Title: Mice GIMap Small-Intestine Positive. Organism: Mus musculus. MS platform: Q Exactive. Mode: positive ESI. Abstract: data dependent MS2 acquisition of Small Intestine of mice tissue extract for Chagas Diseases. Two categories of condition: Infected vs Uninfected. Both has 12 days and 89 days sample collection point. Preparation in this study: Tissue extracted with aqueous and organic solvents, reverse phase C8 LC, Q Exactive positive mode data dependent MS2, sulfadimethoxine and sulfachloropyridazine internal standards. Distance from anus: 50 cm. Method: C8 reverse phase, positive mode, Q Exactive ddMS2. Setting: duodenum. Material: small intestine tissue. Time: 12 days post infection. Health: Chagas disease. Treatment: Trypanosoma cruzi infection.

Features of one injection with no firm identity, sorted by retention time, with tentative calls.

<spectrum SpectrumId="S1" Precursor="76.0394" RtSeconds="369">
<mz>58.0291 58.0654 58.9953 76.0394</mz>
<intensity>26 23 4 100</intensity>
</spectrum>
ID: Ion C2H6NO2+, likely [M+H]+ of C2H5NO2; structure open.

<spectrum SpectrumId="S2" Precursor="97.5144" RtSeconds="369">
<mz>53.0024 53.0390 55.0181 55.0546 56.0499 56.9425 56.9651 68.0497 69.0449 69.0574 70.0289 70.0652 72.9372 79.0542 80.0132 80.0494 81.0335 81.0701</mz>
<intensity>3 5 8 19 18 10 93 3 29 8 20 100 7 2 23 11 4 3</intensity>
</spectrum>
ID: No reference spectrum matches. No confident formula.

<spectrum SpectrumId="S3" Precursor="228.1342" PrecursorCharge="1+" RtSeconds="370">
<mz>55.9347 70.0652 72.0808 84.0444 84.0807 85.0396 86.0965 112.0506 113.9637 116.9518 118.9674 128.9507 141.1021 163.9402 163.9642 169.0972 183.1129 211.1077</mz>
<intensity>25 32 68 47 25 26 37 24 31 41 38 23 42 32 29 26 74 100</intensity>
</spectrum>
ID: Best ion formula, uncertain: C10H18N3O3+.
Peak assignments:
  211.1077 C10H15N2O3+ (NH3 lost)
  183.1129 C9H15N2O2+ (CH3NO lost)
  169.0972 C8H13N2O2+ (C2H5NO lost)
  141.1021 C7H13N2O+ (C3H5NO2 lost)
  112.0506 C4H6N3O+ (C6H12O2 lost)
  86.0965 C5H12N+ (C5H6N2O3 lost)
  85.0396 C3H5N2O+ (C7H13NO2 lost)
  84.0807 C5H10N+ (C5H8N2O3 lost)
  84.0444 C4H6NO+ (C6H12N2O2 lost)
  72.0808 C4H10N+ (C6H8N2O3 lost)
  70.0652 C4H8N+ (C6H10N2O3 lost)
Candidates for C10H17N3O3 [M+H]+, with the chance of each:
  CC(C)C(NC(=O)C1CCC(=O)N1)C(N)=O: 0.16
  Cordycedipeptide A, CCC(C)C1NC(=O)C(CC(N)=O)NC1=O: 0.08
  CC(C)CC1NC(=O)C(CC(N)=O)NC1=O: 0.06
  not listed: 0.70

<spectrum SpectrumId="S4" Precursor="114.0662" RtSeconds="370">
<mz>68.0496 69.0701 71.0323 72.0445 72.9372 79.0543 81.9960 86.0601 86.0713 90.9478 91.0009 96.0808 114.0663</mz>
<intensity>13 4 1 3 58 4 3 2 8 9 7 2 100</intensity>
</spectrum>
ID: Best ion formula, uncertain: C4H8N3O+. A better scan would help confirm this.

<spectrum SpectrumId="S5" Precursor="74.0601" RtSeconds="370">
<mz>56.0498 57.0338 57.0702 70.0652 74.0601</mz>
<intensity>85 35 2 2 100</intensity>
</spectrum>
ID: Tentatively Aminoacetone, CC(=O)CN (C3H7NO, [M+H]+).
Peak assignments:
  74.0601 C3H8NO+ (precursor)
  57.0338 C3H5O+ (NH3 lost)
  56.0498 C3H6N+ (H2O lost)
Candidates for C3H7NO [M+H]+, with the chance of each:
  Aminoacetone, CC(=O)CN: 0.52
  not listed: 0.48

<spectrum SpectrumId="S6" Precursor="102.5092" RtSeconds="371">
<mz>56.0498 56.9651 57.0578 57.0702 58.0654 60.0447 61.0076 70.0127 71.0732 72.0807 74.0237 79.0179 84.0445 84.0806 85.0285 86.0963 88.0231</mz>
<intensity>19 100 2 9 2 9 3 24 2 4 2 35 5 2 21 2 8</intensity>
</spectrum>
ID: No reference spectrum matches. No confident formula.

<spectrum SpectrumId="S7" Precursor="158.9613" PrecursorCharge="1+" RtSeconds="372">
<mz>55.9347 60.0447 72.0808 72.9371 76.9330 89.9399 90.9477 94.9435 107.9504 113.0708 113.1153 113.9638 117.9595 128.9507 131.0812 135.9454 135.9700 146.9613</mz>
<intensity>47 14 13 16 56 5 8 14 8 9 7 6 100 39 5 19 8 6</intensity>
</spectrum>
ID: Reads as inorganic or metal-containing ion.

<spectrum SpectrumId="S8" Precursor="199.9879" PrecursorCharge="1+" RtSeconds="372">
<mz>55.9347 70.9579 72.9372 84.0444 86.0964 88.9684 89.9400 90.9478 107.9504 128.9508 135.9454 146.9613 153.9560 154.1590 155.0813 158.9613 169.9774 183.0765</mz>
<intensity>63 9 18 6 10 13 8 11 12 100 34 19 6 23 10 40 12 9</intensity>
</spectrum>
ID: Reads as inorganic or metal-containing ion.

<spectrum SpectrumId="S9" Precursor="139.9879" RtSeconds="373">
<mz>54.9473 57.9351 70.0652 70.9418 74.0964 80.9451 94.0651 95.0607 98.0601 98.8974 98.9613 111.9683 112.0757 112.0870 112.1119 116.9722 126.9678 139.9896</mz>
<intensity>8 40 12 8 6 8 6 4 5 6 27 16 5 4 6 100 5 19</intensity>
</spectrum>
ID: Reads as inorganic or metal-containing ion. A better scan would help confirm this.

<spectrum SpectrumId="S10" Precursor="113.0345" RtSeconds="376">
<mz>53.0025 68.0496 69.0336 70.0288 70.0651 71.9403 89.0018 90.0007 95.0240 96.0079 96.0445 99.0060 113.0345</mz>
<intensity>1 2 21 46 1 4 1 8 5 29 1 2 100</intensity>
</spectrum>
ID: Tentatively Uracil, O=c1cc[nH]c(=O)[nH]1 or a related isomer (C4H4N2O2, [M+H]+).
Peak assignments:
  113.0345 C4H5N2O2+ (precursor)
  96.0079 C4H2NO2+ (NH3 lost)
  95.0240 C4H3N2O+ (H2O lost)
  70.0288 C3H4NO+ (HNCO lost)
Candidates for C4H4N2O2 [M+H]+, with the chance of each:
  Uracil, O=c1cc[nH]c(=O)[nH]1: 0.41
  not listed: 0.59

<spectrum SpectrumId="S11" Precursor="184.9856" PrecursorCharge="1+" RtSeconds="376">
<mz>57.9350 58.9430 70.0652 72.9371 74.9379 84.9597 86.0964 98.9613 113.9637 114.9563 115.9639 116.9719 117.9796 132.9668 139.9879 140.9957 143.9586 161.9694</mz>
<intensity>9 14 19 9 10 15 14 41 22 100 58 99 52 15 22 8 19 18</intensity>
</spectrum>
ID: Reads as inorganic or metal-containing ion.

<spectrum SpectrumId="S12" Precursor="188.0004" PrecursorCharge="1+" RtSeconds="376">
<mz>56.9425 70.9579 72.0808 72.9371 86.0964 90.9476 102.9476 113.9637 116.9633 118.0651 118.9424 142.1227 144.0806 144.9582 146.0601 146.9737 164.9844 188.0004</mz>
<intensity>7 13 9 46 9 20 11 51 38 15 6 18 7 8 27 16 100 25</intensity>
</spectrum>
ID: Reads as inorganic or metal-containing ion.

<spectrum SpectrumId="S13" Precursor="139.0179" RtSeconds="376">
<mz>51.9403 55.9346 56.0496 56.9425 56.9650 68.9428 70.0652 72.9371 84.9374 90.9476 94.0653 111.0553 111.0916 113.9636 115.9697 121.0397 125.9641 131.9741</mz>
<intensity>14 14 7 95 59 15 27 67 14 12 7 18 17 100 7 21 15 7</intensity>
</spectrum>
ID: Reads as inorganic or metal-containing ion.

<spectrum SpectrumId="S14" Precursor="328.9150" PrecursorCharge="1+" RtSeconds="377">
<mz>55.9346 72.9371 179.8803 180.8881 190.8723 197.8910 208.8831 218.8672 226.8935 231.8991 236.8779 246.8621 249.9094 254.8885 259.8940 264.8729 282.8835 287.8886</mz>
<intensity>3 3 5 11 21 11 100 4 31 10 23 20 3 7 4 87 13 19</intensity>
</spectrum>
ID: Reads as inorganic or metal-containing ion.

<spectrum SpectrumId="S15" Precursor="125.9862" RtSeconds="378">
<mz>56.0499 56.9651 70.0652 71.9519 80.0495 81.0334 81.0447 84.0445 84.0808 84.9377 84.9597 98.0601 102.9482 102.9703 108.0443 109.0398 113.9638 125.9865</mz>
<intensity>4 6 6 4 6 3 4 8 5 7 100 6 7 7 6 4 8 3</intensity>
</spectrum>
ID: Likely calcium adduct ion: CaC3H4NO2+.
